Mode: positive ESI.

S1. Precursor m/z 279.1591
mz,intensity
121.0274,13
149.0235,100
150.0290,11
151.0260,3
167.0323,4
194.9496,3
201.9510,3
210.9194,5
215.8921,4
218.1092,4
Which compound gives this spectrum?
C16H23O4+; most likely C16H22O4 as [M+H]+. No structure assigned. Likely class: Benzene and substituted derivatives. Estimated probability 0.87. Elutes at 6.8 min.
Peaks: 121.0274 C7H5O2+; 149.0235 C8H5O3+
Chance of each structure for C16H22O4 [M+H]+: 13% Diisobutyl phthalate, CC(C)COC(=O)c1ccccc1C(=O)OCC(C)C; 10% Octyl hydrogen phthalate, CCCCCCCCOC(=O)c1ccccc1C(=O)O; 5% Dibutyl phthalate, CCCCOC(=O)c1ccccc1C(=O)OCCCC; 72% not listed

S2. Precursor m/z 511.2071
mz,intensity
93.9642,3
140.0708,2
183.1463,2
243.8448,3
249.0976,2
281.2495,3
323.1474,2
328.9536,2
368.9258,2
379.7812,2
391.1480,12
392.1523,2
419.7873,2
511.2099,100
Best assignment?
Tentative composition C30H32NaO6+. Another ion of the same compound would help confirm this. Elutes at 7.5 min.

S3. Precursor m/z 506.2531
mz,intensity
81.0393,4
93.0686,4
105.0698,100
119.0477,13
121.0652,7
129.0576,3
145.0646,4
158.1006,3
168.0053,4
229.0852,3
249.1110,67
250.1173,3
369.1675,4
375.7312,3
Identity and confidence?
Tentatively Cc1ccc(C2OCC(C3OC(c4ccc(C)cc4)OC4COC(c5ccc(C)cc5)OC43)O2)cc1 or a related isomer (C30H32O6, [M+NH4]+). Estimated probability 0.51. Elutes at 7.5 min.
Peaks: 105.0698 C8H9+; 121.0652 C8H9O+; 249.1110 C14H17O4+; 369.1675 C22H25O5+
Chance of each structure for C30H32O6 [M+NH4]+: 19% Cc1ccc(C2OCC(C3OC(c4ccc(C)cc4)OC4COC(c5ccc(C)cc5)OC43)O2)cc1; 81% not listed

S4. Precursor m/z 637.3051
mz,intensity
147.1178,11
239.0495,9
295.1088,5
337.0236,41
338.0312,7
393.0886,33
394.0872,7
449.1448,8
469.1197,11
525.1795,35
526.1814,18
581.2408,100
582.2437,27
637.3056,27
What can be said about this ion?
Losses from the precursor: C4H8 to 581.2408. Elutes at 8.1 min.

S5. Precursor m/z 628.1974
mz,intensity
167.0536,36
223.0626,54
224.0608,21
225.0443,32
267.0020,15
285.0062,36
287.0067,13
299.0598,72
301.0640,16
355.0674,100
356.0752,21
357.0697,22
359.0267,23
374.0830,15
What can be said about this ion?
Likely siloxane background ion. Estimated probability 0.95. Elutes at 8.8 min.

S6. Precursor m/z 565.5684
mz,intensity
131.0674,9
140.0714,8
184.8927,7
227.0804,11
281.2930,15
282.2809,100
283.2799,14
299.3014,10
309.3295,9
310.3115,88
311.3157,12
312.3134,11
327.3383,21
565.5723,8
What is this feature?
Ion formula C36H73N2O2+; adduct and structure open. This scan alone may not settle the call. Elutes at 8.8 min.

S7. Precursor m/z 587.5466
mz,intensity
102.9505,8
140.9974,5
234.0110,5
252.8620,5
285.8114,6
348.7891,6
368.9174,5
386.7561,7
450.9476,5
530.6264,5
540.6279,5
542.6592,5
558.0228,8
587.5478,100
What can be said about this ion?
Likely inorganic or metal-containing ion. Estimated probability 0.65. Elutes at 9.0 min.

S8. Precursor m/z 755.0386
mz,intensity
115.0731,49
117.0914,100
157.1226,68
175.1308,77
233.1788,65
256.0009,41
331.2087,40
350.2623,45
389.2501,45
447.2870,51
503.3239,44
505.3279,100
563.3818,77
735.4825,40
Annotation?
Fragments with one fitting formula: 157.1226 C9H17O2+, 117.0914 C6H13O2+. Elutes at 9.0 min.

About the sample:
Mass spectrometer: impact
Method: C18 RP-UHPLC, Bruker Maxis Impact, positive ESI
Run type: blank
Dataset: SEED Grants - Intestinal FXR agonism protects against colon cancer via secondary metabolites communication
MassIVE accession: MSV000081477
